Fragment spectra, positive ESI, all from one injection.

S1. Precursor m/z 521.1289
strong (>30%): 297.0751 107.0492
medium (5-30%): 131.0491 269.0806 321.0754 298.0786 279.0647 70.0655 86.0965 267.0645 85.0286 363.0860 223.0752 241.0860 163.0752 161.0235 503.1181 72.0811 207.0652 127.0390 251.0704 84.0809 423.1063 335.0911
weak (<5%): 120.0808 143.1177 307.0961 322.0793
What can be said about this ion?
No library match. Candidate ion formulas, none certain: C25H21N4O9+ (100% of fragment height). Fragments with one fitting formula: 107.0492 C7H7O+, 86.0965 C5H12N+, 85.0286 C4H5O2+, 84.0809 C5H10N+, 72.0811 C4H10N+, 70.0655 C4H8N+. Elutes at 2.0 min.

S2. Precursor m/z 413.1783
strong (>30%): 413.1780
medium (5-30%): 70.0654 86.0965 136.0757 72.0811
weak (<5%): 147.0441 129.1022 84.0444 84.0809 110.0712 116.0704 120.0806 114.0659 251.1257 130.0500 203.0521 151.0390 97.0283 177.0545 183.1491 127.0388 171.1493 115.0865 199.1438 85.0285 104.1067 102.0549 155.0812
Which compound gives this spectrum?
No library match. Candidate ion formulas, none certain: C16H25N6O7+ (100% of fragment height). Losses from the precursor: C6H10O5 to 251.1257. Fragments with one fitting formula: 171.1493 C9H19N2O+, 136.0757 C8H10NO+, 130.0500 C5H8NO3+, 129.1022 C6H13N2O+, 120.0806 C8H10N+, 116.0704 C5H10NO2+, 115.0865 C5H11N2O+, 114.0659 C4H8N3O+, 110.0712 C5H8N3+, 104.1067 C5H14NO+, 102.0549 C4H8NO2+, 86.0965 C5H12N+, 85.0285 C4H5O2+, 84.0809 C5H10N+, 84.0444 C4H6NO+, 72.0811 C4H10N+, 70.0654 C4H8N+. Elutes at 2.0 min.

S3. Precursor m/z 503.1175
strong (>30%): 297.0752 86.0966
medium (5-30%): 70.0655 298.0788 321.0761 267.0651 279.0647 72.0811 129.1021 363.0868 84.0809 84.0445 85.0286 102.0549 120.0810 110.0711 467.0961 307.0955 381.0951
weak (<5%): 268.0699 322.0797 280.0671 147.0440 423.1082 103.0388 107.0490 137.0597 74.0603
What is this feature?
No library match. Formula: undetermined. Fragments with one fitting formula: 120.0810 C8H10N+, 110.0711 C5H8N3+, 102.0549 C4H8NO2+, 86.0966 C5H12N+, 85.0286 C4H5O2+, 84.0809 C5H10N+, 84.0445 C4H6NO+, 72.0811 C4H10N+, 70.0655 C4H8N+. Elutes at 2.0 min.

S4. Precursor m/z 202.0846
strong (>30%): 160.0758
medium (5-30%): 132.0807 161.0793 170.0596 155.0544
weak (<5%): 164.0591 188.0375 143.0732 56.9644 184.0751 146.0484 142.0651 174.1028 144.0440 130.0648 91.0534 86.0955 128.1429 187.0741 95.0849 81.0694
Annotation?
Best ion formula, uncertain: C12H12NO2+. Estimated probability 0.50. Elutes at 2.0 min.
Peak formulas, by exact mass: 132.0807 C9H10N+ | 160.0758 C10H10NO+ | 170.0596 C11H8NO+

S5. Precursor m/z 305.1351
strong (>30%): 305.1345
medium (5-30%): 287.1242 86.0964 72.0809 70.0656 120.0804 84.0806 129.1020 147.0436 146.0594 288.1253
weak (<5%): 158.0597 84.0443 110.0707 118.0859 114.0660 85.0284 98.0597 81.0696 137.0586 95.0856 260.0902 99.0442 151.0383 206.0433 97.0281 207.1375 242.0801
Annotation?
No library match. Candidate ion formulas, none certain: C13H17N6O3+ (95% of fragment height); C12H21N2O7+ (84% of fragment height). The first would be C13H16N6O3 as [M+H]+. If C13H17N6O3+: assigned ions: 287.1242 C13H15N6O2+, 158.0597 C10H8NO+, 151.0383 C8H7O3+, 147.0436 C9H7O2+, 146.0594 C9H8NO+, 129.1020 C6H13N2O+, 120.0804 C8H10N+, 118.0859 C5H12NO2+, 114.0660 C4H8N3O+, 110.0707 C5H8N3+, 99.0442 C5H7O2+, 98.0597 C5H8NO+, 97.0281 C5H5O2+, 95.0856 C7H11+, 86.0964 C5H12N+, 85.0284 C4H5O2+, 84.0806 C5H10N+, 84.0443 C4H6NO+, 81.0696 C6H9+, 72.0809 C4H10N+, 70.0656 C4H8N+. Losses from the precursor: H2O to 287.1242. Elutes at 2.0 min.

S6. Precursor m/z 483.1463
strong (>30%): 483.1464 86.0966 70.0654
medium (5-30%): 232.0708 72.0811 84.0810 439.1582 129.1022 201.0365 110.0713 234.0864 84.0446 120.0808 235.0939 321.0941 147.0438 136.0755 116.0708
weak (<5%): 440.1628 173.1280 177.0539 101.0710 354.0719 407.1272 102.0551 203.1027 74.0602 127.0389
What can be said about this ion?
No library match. Formula: undetermined. Losses from the precursor: CO2 to 439.1582, C6H10O5 to 321.0941. Fragments with one fitting formula: 129.1022 C6H13N2O+, 120.0808 C8H10N+, 116.0708 C5H10NO2+, 110.0713 C5H8N3+, 102.0551 C4H8NO2+, 101.0710 C4H9N2O+, 86.0966 C5H12N+, 84.0810 C5H10N+, 84.0446 C4H6NO+, 74.0602 C3H8NO+, 72.0811 C4H10N+, 70.0654 C4H8N+. Elutes at 2.0 min.

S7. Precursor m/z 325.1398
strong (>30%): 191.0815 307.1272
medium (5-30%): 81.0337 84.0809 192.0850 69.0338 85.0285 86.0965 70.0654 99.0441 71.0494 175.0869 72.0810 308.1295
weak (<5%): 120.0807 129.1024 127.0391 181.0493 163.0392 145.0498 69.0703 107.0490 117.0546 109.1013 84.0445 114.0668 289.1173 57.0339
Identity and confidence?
Likely Quinoxalinedione + 2Methyl +, Cc1cc2[nH]c(=O)c(=O)n(CC(O)C(O)C(O)CO)c2cc1C (C15H20N2O6, [M+H]+). Estimated probability 0.80. Elutes at 2.0 min.
Peak formulas, by exact mass: 69.0338 C4H5O+ | 70.0654 C4H8N+ | 71.0494 C4H7O+ | 72.0810 C4H10N+ | 81.0337 C5H5O+ | 84.0809 C5H10N+ | 85.0285 C4H5O2+ | 86.0965 C5H12N+ | 99.0441 C5H7O2+ | 120.0807 C8H10N+ | 129.1024 C6H13N2O+ | 175.0869 C10H11N2O+ | 191.0815 C10H11N2O2+ (piece *n1c(=O)c(=O)[nH]c2cc(C)c(C)cc21) | 307.1272 C15H19N2O5+
Ranked candidates for C15H20N2O6 [M+H]+: 80% Quinoxalinedione + 2Methyl +, Cc1cc2[nH]c(=O)c(=O)n(CC(O)C(O)C(O)CO)c2cc1C | 20% not listed

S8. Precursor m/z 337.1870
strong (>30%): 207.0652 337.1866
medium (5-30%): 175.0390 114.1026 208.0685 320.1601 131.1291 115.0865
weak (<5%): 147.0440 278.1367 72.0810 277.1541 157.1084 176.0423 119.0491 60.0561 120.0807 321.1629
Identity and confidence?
[M+H]+ of C16H24N4O4; best candidate, uncertain: Sinapoylagmatine, COc1cc(C=CC(=O)NCCCCN=C(N)N)cc(OC)c1O. Estimated probability 0.64. Elutes at 2.0 min.
Peak formulas, by exact mass: 114.1026 C5H12N3+ | 115.0865 C5H11N2O+ | 131.1291 C5H15N4+ | 147.0440 C9H7O2+ | 175.0390 C10H7O3+ | 207.0652 C11H11O4+ | 320.1601 C16H22N3O4+ | 337.1866 C16H25N4O4+ precursor
Ranked candidates for C16H24N4O4 [M+H]+: 64% Sinapoylagmatine, COc1cc(C=CC(=O)NCCCCN=C(N)N)cc(OC)c1O | 36% not listed

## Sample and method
Organism: Mus musculus
Mass spectrometer: Q Exactive
Study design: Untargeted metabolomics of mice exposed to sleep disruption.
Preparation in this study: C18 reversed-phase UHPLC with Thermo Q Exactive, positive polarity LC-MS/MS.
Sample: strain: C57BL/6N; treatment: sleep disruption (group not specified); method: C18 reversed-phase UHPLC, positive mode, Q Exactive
Dataset: ONR MouseStudy
Accession: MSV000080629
